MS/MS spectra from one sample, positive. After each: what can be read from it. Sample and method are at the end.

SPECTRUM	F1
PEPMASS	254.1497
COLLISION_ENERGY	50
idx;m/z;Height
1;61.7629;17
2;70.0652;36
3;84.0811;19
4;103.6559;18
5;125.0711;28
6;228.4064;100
The ion is C12H20N3O3+. A better scan would help confirm this. Some main peaks are unassigned, so the spectrum may be mixed. Eluted at 13.9 min.

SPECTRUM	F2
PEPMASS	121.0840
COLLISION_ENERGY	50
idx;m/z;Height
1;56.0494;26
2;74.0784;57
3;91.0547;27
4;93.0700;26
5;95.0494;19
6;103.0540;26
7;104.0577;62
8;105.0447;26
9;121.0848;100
The ion is C8H10N+. The selected precursor is its M+1 isotope peak. The spectrum may be mixed. Eluted at 13.9 min.

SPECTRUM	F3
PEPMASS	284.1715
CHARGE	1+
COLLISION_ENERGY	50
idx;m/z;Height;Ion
1;84.0809;72;C5H10N+
2;110.0716;100;C5H8N3+ (loss of C7H14N2O3)
3;145.9529;49;
4;155.8463;49;
5;202.2521;39;
Likely formula C12H21N5O3 ([M+H]+, ion C12H22N5O3+). Eluted at 13.9 min.
Structure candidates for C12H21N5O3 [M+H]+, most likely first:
  Histidinyl-Lysine, NCCCCC(NC(=O)C(N)Cc1c[nH]cn1)C(=O)O, p=45%
  lysylhistidine, NCCCCC(N)C(=O)NC(Cc1cnc[nH]1)C(=O)O, p=7%
  other, p=48%

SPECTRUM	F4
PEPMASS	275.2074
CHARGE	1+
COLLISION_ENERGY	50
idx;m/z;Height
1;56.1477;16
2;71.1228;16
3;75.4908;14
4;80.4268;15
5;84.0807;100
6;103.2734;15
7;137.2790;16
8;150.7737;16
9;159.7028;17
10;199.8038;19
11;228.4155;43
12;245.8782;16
Tentative composition C12H27N4O3+. Some main peaks are unassigned, so the spectrum may be mixed. Eluted at 13.7 min.

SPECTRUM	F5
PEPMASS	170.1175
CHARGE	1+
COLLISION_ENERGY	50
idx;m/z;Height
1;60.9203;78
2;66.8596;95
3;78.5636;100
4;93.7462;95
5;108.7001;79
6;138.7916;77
The ion is C9H16NO2+. A better scan would help confirm this. Some main peaks are unassigned, so the spectrum may be mixed. Eluted at 14.0 min.

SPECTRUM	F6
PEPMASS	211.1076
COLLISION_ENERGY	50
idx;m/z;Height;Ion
1;53.7361;13;
2;70.0650;100;C4H8N+ (loss of C6H7NO3)
3;73.7128;14;
4;84.0447;15;C4H6NO+ (loss of C6H9NO2)
5;94.4824;13;
6;98.0600;97;C5H8NO+ (loss of C5H7NO2)
7;127.5540;14;
The ion is C10H15N2O3+. The spectrum may be mixed. Eluted at 13.7 min.

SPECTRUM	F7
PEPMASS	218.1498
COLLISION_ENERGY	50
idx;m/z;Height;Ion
1;55.4592;6;
2;57.4322;7;
3;59.7470;7;
4;64.1814;8;
5;65.7935;7;
6;66.1550;7;
7;84.0807;100;C5H10N+ (loss of C4H10N2O3)
8;103.9391;7;
The ion is C9H20N3O3+. Class: Carboxylic acids and derivatives. A better scan would help confirm this. Eluted at 14.0 min.

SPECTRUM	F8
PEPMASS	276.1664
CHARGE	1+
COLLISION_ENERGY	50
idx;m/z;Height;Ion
1;60.0556;19;
2;70.0650;100;C4H8N+
3;84.0806;21;C5H10N+ (loss of C5H12N4O4)
4;175.1197;14;C6H15N4O2+ (loss of C4H7NO2)
5;195.9177;10;
6;259.1424;12;
7;276.1693;19;C10H22N5O4+ (precursor)
Likely formula C10H21N5O4 ([M+H]+, ion C10H22N5O4+). Class: Carboxylic acids and derivatives. A better scan would help confirm this. Eluted at 13.9 min.
Structure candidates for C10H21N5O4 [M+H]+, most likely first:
  CC(O)C(N)C(=O)NC(CCCN=C(N)N)C(=O)O, p=17%
  Arginylthreonine, CC(O)C(NC(=O)C(N)CCCNC(=N)N)C(=O)O, p=5%
  other, p=78%

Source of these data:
Species: Escherichia coli
Acquired on: Thermo Orbitrap Exploris 240
Run details: time: 4 h; strain: clinical isolate; material: culture supernatant; dose: 4x MIC
Dataset: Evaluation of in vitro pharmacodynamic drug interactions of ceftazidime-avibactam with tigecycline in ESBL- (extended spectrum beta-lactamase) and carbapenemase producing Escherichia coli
